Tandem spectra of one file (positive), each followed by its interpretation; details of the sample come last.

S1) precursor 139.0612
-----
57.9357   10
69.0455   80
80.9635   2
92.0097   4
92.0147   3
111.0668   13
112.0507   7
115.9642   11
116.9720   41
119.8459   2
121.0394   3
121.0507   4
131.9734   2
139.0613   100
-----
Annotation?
Precursor loses CO to 111.0668. RT 47.1 min.

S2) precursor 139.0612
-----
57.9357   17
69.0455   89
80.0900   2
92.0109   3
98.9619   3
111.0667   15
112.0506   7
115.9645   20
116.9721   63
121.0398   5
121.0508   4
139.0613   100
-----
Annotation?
Precursor loses CO to 111.0667. RT 46.7 min.

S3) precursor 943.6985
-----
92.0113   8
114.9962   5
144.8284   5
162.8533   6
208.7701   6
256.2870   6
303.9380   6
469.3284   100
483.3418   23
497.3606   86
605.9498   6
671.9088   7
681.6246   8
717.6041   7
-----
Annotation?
Ion formula C58H96NaO8+; adduct and structure open. This ion alone may not settle the call. RT 47.0 min.

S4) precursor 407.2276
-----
57.0708   15 <C4H9+>
71.0863   17 <C5H11+>
78.9677   15 <CH3S2+>
106.9623   6 <C2H3OS2+>
108.9779   14 <C2H5OS2+>
136.9724   100 <C3H5O2S2+>
154.9829   1
164.9672   3
182.9779   68 <C4H7O4S2+>
295.1031   1
-----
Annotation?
Ion C20H39O4S2+, likely [M+H]+ of C20H38O4S2; structure open. RT 47.2 min.
Structure candidates for C20H38O4S2 [M+H]+, most likely first: CCCCC(CC)COC(=O)CSSCC(=O)OCC(CC)CCCC 40%; CC(C)CCCCCOC(=O)CSSCC(=O)OCCCCCC(C)C 6%; octyl 2-[(2-octoxy-2-oxoethyl)disulfanyl]acetate, CCCCCCCCOC(=O)CSSCC(=O)OCCCCCCCC 4%; something else 50%

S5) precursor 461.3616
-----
53.0031   3
55.0554   1
57.0708   87 <C4H9+>
69.0709   2
71.0863   82 <C5H11+>
80.0307   1
83.0861   2
85.1018   81 <C6H13+>
99.1173   8 <C7H15+>
137.1330   2
141.1638   4 <C10H21+>
149.0232   100 <C8H5O3+>
155.1431   3
155.1790   2
167.0341   4
296.8485   1
307.1921   2
395.6571   2
-----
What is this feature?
Tentatively CC(C)CCCCCCCCOC(=O)c1ccccc1C(=O)OCCCCCCCC(C)C or a related isomer (C29H48O4, [M+H]+). Class: Benzene and substituted derivatives. RT 46.8 min.
Structure candidates for C29H48O4 [M+H]+, most likely first: CC(C)CCCCCCCCOC(=O)c1ccccc1C(=O)OCCCCCCCC(C)C 16%; 1-O-decyl 2-O-undecyl benzene-1,2-dicarboxylate, CCCCCCCCCCCOC(=O)c1ccccc1C(=O)OCCCCCCCCCC 8%; CC(C)CCCCCCCCCCOC(=O)c1ccccc1C(=O)OCCCCCC(C)C 5%; 1-O-decyl 2-O-(9-methyldecyl) benzene-1,2-dicarboxylate, CCCCCCCCCCOC(=O)c1ccccc1C(=O)OCCCCCCCCC(C)C 4%; 2-O-(8-methylnonyl) 1-O-undecyl benzene-1,2-dicarboxylate, CCCCCCCCCCCOC(=O)c1ccccc1C(=O)OCCCCCCCC(C)C 3%; something else 64%

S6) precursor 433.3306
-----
57.0708   65 <C4H9+>
71.0863   100 <C5H11+>
85.1018   74 <C6H13+>
99.1170   2
106.0394   2
127.1122   2
127.1482   4
141.1631   2
149.0233   100 <C8H5O3+>
167.0335   3
433.3270   2
-----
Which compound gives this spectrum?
Ion C27H45O4+, likely [M+H]+ of C27H44O4; structure open. RT 46.8 min.
Structure candidates for C27H44O4 [M+H]+, most likely first: CC(C)CCCCCCCOC(=O)c1ccccc1C(=O)OCCCCCCC(C)C 14%; 2-O-decyl 1-O-nonyl benzene-1,2-dicarboxylate, CCCCCCCCCCOC(=O)c1ccccc1C(=O)OCCCCCCCCC 9%; something else 77%

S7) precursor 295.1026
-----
57.0708   14 <C4H9+>
62.0397   2
71.0863   13 <C5H11+>
78.9677   26 <CH3S2+>
92.0106   3
95.1014   2
106.9623   7 <C2H3OS2+>
108.9779   25 <C2H5OS2+>
136.9725   100 <C3H5O2S2+>
154.9241   2
164.9668   2
182.9779   40 <C4H7O4S2+>
193.1973   2
278.8460   2
280.7725   2
-----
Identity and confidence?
Ion C12H23O4S2+, likely [M+H]+ of C12H22O4S2; structure open. Class: Carboxylic acids and derivatives. RT 47.2 min.

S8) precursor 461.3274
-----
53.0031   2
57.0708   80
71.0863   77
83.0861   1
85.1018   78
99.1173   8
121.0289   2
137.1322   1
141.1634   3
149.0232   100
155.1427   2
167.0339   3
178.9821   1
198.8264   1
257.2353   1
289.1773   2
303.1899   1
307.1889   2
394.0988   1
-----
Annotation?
No confident match or formula. RT 47.0 min.

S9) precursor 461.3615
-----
53.0031   3
57.0708   94 <C4H9+>
62.9726   1
68.9055   1
71.0863   83 <C5H11+>
83.0863   2
85.1018   86 <C6H13+>
92.0108   4
99.1173   8 <C7H15+>
141.1637   2
149.0232   100 <C8H5O3+>
155.1430   3
155.1795   2
167.0337   4 <C8H7O4+>
240.1108   2
251.1425   2
307.1910   3
321.2083   2
341.1644   2
374.7598   2
461.3588   2 <C29H49O4+ precursor>
-----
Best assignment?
Tentatively CC(C)CCCCCCCCOC(=O)c1ccccc1C(=O)OCCCCCCCC(C)C or a related isomer (C29H48O4, [M+H]+). RT 47.4 min.
Structure candidates for C29H48O4 [M+H]+, most likely first: CC(C)CCCCCCCCOC(=O)c1ccccc1C(=O)OCCCCCCCC(C)C 16%; 1-O-decyl 2-O-undecyl benzene-1,2-dicarboxylate, CCCCCCCCCCCOC(=O)c1ccccc1C(=O)OCCCCCCCCCC 8%; CC(C)CCCCCCCCCCOC(=O)c1ccccc1C(=O)OCCCCCC(C)C 5%; 1-O-decyl 2-O-(9-methyldecyl) benzene-1,2-dicarboxylate, CCCCCCCCCCOC(=O)c1ccccc1C(=O)OCCCCCCCCC(C)C 4%; 2-O-(8-methylnonyl) 1-O-undecyl benzene-1,2-dicarboxylate, CCCCCCCCCCCOC(=O)c1ccccc1C(=O)OCCCCCCCC(C)C 3%; something else 64%

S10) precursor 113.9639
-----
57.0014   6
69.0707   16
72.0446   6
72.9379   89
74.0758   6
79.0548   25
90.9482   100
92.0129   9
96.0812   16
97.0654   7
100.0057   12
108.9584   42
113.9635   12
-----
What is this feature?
Probably not a sample metabolite as such: iron adduct ion, FeC2H4NO+. RT 46.8 min.

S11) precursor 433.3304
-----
50.0486   2
53.0030   4 <C3HO+>
57.0708   61 <C4H9+>
71.0863   94 <C5H11+>
85.1017   65 <C6H13+>
99.1175   4
100.8775   2
127.1479   2
149.0232   100 <C8H5O3+>
167.0341   5 <C8H7O4+>
-----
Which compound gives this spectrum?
Ion C27H45O4+, likely [M+H]+ of C27H44O4; structure open. Class: Benzene and substituted derivatives. RT 47.1 min.
Structure candidates for C27H44O4 [M+H]+, most likely first: CC(C)CCCCCCCOC(=O)c1ccccc1C(=O)OCCCCCCC(C)C 14%; 2-O-decyl 1-O-nonyl benzene-1,2-dicarboxylate, CCCCCCCCCCOC(=O)c1ccccc1C(=O)OCCCCCCCCC 9%; something else 77%

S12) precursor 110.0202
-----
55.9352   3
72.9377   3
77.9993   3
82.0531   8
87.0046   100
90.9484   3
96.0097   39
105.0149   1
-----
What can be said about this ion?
Probably not a sample metabolite as such: magnesium adduct ion, MgC2H4N3O+. RT 47.0 min.

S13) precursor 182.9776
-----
77.9605   4
78.9677   63 <CH3S2+>
82.9437   4
90.9485   3
92.0124   11
106.9623   16 <C2H3OS2+ loss of C2H4O3>
108.9778   45 <C2H5OS2+ loss of C2H2O3>
110.9370   4
113.9638   20
131.9738   19
132.9586   6 <C3HO4S+ loss of CH6S>
136.9725   100 <C3H5O2S2+ loss of CH2O2>
155.9747   8
159.9690   5
177.9563   6
182.9778   4 <C4H7O4S2+ precursor>
-----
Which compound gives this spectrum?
[M+H]+ of C4H6O4S2; best candidate, uncertain: 2-(carboxymethyldisulfanyl)acetic acid, O=C(O)CSSCC(=O)O. Class: Carboxylic acids and derivatives. A better scan would help confirm this. RT 47.2 min.
Structure candidates for C4H6O4S2 [M+H]+, most likely first: 2-(carboxymethyldisulfanyl)acetic acid, O=C(O)CSSCC(=O)O 63%; something else 37%

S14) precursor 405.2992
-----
53.0482   5
57.0708   92 <C4H9+>
71.0863   27 <C5H11+>
85.1018   31 <C6H13+>
99.1167   8 <C7H15+>
149.0234   100 <C8H5O3+>
238.0239   6
239.8078   7
355.0197   7
-----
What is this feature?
Ion C25H41O4+, likely [M+H]+ of C25H40O4; structure open. RT 47.1 min.
Structure candidates for C25H40O4 [M+H]+, most likely first: 1-O-heptyl 2-O-(8-methylnonyl) benzene-1,2-dicarboxylate, CCCCCCCOC(=O)c1ccccc1C(=O)OCCCCCCCC(C)C 20%; CC(C)CCCCCCCOC(=O)c1ccccc1C(=O)OCCCCC(C)C (in silico) 10%; CC(C)CCCCCCOC(=O)c1ccccc1C(=O)OCCCCCC(C)C 5%; CCCCCCCCCCOC(=O)c1ccccc1C(=O)OC(C(C)C)C(C)C 4%; something else 61%

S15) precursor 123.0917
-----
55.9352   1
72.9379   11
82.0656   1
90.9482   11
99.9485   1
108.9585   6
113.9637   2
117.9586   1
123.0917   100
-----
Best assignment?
Best ion formula, uncertain: C7H11N2+. This spectrum alone may not be enough to confirm it. RT 47.2 min.

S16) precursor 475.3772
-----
53.0030   3
53.0369   2
57.0708   100 <C4H9+>
71.0863   87 <C5H11+>
85.1018   75 <C6H13+>
92.0121   4
99.1173   10 <C7H15+>
113.1329   4
113.9114   3
149.0231   87 <C8H5O3+>
167.0342   6 <C8H7O4+>
218.8720   3
220.7425   3
307.1898   3
344.2982   4
420.9841   3
-----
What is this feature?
Ion C30H51O4+, likely [M+H]+ of C30H50O4; structure open. Class: Benzene and substituted derivatives. RT 46.7 min.
Structure candidates for C30H50O4 [M+H]+, most likely first: bis(9-methyldecyl) benzene-1,2-dicarboxylate, CC(C)CCCCCCCCOC(=O)c1ccccc1C(=O)OCCCCCCCCC(C)C 15%; Diundecyl phthalate, CCCCCCCCCCCOC(=O)c1ccccc1C(=O)OCCCCCCCCCCC 7%; bis(3,7,7-trimethyloctyl) benzene-1,2-dicarboxylate, CC(CCCC(C)(C)C)CCOC(=O)c1ccccc1C(=O)OCCC(C)CCCC(C)(C)C 5%; something else 73%

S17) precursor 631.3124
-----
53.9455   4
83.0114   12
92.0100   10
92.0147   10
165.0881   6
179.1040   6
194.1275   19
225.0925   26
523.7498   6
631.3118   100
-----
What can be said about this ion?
Unassigned. RT 47.0 min.

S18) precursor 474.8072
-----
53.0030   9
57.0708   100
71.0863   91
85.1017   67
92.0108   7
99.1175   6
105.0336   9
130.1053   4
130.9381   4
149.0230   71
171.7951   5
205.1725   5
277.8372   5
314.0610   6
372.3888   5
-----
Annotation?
Unassigned. RT 46.8 min.

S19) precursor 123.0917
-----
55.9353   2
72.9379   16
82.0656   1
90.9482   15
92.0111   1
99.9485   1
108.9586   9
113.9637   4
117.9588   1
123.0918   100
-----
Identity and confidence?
Best ion formula, uncertain: C7H11N2+. This spectrum alone may not be enough to confirm it. RT 46.7 min.

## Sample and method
Instrument: Q Exactive
Run type: pooled QC
Method: iterative inclusion list acquisition
Dataset: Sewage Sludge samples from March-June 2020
